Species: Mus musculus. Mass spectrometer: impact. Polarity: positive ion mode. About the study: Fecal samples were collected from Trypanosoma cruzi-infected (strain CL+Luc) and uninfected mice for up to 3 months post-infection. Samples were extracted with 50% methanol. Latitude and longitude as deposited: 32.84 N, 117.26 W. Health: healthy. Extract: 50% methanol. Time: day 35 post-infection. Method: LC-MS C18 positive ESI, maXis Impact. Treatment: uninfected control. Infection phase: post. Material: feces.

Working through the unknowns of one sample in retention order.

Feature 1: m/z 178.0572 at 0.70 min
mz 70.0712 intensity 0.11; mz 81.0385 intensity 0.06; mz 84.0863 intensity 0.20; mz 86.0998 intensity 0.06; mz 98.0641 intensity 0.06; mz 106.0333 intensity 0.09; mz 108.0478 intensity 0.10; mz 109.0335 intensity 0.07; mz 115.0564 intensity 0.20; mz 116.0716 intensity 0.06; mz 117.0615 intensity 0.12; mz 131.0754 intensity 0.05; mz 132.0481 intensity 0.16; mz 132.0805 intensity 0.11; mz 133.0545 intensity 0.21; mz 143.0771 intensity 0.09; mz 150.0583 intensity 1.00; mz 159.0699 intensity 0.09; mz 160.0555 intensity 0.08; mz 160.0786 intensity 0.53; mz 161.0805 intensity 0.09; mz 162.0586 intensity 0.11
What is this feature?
No confident formula. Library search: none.

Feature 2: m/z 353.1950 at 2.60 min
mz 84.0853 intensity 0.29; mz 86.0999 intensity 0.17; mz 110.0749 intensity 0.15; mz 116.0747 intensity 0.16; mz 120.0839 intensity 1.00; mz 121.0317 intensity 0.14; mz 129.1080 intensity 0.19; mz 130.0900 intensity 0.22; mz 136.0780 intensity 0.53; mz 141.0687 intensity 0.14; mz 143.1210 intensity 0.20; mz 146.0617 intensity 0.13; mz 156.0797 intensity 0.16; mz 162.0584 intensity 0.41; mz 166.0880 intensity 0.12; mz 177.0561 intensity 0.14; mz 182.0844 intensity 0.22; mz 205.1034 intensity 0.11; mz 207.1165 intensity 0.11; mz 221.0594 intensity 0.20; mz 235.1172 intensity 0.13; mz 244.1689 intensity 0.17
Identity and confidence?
Best ion formula, uncertain: C17H30NaO6+. This spectrum alone may not be enough to confirm it. Some main peaks are unassigned, so the spectrum may be mixed.

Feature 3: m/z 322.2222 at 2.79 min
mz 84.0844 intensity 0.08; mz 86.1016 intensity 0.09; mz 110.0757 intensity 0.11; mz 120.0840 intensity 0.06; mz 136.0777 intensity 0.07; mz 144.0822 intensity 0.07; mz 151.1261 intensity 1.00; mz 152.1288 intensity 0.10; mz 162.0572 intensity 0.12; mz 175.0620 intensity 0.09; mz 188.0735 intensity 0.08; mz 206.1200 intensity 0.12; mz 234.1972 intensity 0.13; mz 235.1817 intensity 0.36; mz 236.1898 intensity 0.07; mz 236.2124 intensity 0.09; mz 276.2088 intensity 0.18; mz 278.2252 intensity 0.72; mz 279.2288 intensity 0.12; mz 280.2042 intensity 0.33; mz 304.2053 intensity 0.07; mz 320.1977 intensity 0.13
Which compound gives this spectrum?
No confident formula. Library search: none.

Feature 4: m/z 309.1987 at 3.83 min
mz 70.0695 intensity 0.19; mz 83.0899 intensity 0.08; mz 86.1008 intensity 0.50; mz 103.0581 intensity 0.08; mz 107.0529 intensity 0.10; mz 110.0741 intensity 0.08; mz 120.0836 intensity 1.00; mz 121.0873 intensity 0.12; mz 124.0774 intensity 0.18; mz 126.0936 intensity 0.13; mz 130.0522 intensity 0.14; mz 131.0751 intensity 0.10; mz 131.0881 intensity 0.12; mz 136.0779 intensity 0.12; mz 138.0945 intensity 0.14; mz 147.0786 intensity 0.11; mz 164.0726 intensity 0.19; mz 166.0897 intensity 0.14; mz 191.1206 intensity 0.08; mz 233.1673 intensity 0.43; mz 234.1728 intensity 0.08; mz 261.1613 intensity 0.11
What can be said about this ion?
By mass alone: 126.0936 C7H12NO+. No confident formula. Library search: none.

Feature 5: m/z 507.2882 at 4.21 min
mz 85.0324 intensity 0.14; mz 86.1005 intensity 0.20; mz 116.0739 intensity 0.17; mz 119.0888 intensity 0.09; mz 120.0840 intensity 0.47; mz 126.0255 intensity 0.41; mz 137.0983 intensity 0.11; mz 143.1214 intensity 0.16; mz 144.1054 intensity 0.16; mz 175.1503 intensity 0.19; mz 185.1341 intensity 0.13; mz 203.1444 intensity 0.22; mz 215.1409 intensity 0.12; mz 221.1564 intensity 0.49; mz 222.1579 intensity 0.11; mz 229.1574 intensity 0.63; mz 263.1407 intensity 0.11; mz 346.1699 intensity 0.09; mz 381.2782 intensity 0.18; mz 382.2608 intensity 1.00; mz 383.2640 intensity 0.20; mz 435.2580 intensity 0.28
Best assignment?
By mass alone: 137.0983 C9H13O+. No confident formula. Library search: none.

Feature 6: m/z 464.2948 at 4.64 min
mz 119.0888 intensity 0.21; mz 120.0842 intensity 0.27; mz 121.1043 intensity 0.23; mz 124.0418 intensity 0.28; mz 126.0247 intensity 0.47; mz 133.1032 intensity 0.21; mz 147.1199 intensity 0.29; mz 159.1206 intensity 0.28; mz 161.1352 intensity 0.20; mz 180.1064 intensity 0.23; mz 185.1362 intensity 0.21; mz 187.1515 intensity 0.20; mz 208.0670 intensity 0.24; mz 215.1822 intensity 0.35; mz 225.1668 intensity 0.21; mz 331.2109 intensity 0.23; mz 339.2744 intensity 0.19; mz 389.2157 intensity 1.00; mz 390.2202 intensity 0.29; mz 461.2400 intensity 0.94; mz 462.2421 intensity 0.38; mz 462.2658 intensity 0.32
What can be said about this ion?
No confident formula. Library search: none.

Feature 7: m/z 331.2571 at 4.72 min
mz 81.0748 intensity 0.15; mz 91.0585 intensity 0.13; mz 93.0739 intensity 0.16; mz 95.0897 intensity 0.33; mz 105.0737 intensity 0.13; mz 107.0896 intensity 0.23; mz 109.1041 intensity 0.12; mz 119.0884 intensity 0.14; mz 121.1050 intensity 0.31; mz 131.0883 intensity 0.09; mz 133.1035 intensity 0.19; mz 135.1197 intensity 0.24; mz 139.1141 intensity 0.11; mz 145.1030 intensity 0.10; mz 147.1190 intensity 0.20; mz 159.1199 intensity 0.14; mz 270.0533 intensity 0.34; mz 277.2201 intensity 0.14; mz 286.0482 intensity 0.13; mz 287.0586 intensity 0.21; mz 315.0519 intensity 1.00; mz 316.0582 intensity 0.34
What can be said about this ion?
No confident formula. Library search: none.

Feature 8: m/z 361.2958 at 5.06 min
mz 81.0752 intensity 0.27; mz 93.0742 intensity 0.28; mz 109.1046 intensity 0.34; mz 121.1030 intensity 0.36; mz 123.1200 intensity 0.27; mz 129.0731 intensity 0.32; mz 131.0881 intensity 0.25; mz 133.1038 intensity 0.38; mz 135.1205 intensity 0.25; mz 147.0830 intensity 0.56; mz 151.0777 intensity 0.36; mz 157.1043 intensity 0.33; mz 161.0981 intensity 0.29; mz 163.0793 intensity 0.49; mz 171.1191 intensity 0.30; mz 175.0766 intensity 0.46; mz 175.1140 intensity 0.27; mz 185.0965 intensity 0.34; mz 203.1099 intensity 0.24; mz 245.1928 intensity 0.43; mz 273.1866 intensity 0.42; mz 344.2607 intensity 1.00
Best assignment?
By mass alone: 121.1030 C9H13+. No confident formula. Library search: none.

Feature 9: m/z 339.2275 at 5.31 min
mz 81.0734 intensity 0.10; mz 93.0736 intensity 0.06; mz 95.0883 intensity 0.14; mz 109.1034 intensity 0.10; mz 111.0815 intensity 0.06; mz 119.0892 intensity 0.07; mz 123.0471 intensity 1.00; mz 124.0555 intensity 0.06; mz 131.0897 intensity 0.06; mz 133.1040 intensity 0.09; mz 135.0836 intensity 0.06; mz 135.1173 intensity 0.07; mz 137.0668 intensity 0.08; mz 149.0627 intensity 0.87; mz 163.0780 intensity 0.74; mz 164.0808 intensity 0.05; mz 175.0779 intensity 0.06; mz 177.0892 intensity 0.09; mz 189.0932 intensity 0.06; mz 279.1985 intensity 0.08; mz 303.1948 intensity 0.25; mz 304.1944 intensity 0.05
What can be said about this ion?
Best ion formula, uncertain: C21H32NaO2+. Another ion of the same compound would help confirm this. Some main peaks are unassigned, so the spectrum may be mixed.

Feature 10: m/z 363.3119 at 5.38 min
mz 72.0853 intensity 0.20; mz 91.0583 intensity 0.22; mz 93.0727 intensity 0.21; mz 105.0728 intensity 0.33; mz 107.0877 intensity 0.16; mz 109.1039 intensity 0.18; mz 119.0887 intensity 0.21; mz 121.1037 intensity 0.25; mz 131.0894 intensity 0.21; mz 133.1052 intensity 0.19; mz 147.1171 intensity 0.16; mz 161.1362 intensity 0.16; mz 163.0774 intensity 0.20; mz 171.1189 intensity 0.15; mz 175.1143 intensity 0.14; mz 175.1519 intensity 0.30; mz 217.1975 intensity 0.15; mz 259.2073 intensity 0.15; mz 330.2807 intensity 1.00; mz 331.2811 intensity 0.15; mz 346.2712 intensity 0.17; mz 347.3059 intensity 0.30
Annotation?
By mass alone: 107.0877 C8H11+. No confident formula. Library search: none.

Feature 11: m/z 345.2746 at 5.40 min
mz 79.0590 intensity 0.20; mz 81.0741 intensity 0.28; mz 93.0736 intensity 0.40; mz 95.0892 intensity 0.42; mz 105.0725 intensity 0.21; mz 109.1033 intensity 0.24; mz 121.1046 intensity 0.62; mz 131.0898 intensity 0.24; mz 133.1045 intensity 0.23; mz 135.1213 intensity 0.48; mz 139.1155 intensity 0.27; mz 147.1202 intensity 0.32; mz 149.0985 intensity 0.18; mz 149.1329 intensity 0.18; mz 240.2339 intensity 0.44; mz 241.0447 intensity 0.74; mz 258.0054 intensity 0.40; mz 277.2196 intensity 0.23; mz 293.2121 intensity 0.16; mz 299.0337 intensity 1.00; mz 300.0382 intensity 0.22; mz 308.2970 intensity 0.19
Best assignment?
By mass alone: 109.1033 C8H13+. No confident formula. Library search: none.

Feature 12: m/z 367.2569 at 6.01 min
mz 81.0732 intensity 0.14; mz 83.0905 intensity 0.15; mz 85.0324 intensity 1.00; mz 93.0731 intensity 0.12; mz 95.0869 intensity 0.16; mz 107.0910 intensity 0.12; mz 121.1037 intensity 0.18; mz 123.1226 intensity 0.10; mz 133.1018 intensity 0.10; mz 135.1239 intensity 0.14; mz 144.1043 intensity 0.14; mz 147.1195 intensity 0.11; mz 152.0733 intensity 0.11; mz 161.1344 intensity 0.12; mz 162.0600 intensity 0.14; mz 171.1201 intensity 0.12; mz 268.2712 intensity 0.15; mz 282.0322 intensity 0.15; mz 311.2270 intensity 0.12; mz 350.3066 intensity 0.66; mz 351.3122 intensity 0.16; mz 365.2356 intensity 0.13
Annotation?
By mass alone: 161.1344 C12H17+, 144.1043 C7H14NO2+, 95.0869 C7H11+. No confident formula. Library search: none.

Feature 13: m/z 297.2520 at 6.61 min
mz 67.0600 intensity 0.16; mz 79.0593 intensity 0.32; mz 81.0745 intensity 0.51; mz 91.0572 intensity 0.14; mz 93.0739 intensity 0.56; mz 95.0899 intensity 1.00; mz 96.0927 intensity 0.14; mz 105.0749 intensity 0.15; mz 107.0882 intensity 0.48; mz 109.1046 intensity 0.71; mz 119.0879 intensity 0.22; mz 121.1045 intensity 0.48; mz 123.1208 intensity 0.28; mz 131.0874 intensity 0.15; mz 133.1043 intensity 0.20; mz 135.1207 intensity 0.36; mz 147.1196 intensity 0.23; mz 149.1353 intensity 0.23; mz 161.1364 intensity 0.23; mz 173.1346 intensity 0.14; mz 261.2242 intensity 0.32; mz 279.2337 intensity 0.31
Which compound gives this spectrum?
No confident formula. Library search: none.

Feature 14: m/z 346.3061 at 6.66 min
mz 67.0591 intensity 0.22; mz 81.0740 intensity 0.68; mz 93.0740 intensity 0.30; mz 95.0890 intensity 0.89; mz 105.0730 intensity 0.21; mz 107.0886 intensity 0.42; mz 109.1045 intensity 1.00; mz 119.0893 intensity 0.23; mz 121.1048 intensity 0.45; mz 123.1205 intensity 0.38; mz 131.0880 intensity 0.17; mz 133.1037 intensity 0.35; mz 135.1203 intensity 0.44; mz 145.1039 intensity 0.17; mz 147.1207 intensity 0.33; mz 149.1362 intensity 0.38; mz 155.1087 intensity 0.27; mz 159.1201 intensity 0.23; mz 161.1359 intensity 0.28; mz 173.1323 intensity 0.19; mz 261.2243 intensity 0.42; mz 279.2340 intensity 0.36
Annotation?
No confident formula. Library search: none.

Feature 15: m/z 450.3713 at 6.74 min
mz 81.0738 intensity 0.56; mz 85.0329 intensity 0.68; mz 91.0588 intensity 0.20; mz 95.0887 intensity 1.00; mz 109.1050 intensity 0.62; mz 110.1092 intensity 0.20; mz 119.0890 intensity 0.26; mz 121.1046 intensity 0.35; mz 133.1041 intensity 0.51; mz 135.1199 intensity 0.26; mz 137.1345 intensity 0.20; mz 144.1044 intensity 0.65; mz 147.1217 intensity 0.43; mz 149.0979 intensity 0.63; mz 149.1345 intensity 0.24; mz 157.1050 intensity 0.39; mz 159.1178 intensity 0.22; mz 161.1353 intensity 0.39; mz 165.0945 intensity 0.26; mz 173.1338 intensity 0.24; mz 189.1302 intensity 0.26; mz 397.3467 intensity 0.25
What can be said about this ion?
By mass alone: 173.1338 C13H17+, 159.1178 C12H15+, 149.1345 C11H17+, 137.1345 C10H17+. No confident formula. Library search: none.

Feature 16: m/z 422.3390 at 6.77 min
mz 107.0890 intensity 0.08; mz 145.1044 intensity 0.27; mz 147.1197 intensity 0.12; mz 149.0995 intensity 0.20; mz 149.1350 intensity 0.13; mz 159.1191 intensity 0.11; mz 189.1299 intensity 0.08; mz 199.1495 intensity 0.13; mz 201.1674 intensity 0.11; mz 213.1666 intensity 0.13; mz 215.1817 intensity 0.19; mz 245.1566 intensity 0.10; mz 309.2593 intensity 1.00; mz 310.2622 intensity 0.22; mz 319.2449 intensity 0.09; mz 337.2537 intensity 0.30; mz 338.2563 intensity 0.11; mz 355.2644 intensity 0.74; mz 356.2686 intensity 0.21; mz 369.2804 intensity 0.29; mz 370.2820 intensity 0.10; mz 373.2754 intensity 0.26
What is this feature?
Tentative formulas, best first: C24H44N3O3+ (68% of fragment height). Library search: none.

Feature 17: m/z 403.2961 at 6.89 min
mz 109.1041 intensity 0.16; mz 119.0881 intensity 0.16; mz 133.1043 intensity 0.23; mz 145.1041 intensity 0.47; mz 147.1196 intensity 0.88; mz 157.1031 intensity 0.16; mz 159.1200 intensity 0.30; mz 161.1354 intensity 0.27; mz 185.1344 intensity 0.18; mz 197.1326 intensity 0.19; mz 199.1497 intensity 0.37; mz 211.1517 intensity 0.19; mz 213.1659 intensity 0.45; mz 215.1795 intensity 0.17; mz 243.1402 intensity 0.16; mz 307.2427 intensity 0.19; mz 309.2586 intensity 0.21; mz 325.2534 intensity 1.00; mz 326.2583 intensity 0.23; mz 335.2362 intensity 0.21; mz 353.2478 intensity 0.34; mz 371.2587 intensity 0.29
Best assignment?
Losses from the precursor: C5H8 to 335.2362. By mass alone: 157.1031 C12H13+. No confident formula. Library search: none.

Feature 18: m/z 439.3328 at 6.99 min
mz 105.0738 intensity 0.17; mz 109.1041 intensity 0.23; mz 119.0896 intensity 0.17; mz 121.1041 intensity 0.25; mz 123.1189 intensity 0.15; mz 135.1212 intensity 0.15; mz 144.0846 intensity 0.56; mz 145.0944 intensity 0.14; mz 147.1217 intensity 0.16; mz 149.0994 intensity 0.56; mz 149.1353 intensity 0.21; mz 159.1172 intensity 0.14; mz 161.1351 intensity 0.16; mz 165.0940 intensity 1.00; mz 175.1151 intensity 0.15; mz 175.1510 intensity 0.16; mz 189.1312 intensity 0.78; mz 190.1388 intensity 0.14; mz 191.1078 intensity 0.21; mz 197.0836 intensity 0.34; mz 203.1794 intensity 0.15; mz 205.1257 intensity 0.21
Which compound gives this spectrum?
By mass alone: 123.1189 C9H15+. No confident formula. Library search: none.

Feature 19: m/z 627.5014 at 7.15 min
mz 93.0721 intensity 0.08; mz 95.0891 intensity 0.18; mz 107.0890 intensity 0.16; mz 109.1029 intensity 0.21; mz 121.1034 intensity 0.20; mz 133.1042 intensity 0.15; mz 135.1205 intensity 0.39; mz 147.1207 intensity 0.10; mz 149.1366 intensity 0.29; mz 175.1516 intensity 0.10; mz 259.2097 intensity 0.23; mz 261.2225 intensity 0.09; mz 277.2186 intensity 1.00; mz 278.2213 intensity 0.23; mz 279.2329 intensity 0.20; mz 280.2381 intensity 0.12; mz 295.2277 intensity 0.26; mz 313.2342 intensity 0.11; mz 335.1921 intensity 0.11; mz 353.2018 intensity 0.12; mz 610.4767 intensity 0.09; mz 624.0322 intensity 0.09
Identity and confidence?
Best ion formula, uncertain: C40H67O5+.

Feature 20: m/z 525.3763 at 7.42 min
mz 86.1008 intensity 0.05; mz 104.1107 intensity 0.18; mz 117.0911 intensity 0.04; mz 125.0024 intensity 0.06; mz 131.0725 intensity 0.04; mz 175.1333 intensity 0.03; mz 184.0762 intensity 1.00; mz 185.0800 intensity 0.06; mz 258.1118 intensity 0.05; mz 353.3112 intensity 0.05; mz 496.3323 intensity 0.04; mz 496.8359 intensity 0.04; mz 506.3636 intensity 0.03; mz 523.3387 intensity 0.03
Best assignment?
The ion is C26H55NO7P+. Class: Glycerophospholipids. What was isolated is the M+1 isotope of that ion.

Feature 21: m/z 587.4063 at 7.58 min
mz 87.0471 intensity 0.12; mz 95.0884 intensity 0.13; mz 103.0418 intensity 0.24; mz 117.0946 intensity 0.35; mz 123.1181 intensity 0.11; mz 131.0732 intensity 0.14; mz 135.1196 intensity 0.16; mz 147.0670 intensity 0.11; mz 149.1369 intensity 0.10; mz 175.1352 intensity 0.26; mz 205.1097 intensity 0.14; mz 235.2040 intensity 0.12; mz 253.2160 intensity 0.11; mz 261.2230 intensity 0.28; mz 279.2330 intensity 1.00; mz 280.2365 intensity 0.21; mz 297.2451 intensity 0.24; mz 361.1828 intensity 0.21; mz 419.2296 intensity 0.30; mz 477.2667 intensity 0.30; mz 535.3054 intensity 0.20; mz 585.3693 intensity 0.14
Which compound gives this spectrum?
By mass alone: 123.1181 C9H15+. No confident formula. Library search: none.

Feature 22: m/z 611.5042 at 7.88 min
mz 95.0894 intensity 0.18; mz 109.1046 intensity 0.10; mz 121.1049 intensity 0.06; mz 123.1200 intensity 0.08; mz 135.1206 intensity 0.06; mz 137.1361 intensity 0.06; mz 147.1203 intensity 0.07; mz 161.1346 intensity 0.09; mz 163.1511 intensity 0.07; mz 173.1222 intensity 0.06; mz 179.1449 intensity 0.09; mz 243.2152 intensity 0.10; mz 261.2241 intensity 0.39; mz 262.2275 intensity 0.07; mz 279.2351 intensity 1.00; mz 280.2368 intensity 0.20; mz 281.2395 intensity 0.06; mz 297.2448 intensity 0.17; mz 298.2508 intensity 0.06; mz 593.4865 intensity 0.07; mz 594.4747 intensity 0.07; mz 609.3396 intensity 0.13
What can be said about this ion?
A weak lead: FA 18:2 methyl ester, C19H34O2, [2M+Na]+. Another ion of the same compound would help confirm this.
Assigned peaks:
161.1346 C12H17+
179.1449 C12H19O+
261.2241 C18H29O+
279.2351 C18H31O2+
297.2448 C18H33O3+
